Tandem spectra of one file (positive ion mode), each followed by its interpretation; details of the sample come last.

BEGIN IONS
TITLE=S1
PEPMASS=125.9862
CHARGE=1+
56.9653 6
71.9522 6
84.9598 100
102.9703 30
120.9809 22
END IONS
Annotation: Likely calcium adduct ion: CaC3H4NO2+. Estimated probability 0.65. Observed at 7.0 min.

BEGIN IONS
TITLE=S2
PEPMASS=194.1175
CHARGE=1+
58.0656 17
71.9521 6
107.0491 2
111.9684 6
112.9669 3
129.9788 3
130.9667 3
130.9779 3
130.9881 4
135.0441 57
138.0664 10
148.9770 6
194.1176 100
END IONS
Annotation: Losses from the precursor: C3H9N to 135.0441. Likely formula C11H16NO2 ([M]+, ion C11H16NO2+). This scan alone may not settle the call. Estimated probability 0.76. Observed at 7.0 min.
Chance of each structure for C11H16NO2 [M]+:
  (4-carboxyphenyl)methyl-trimethylazanium, C[N+](C)(C)Cc1ccc(C(=O)O)cc1, p=0.43
  (3-carboxyphenyl)methyl-trimethylazanium, C[N+](C)(C)Cc1cccc(C(=O)O)c1, p=0.03
  not listed, p=0.54

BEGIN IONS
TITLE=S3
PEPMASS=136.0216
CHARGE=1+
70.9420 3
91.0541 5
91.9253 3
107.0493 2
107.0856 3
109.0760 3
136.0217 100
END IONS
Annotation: Likely inorganic or metal-containing ion. This scan alone may not settle the call. Estimated probability 0.78. Observed at 7.1 min.

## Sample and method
Instrument: Q Exactive
Preparation in this study: Bile acid standards analysed by reverse-phase C18 UHPLC on a Thermo Q Exactive in positive electrospray mode with MS/MS; sulfadimethoxine internal standard.
Method: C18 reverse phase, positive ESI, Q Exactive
Run type: standard
Project: ONR Primary Bile acids
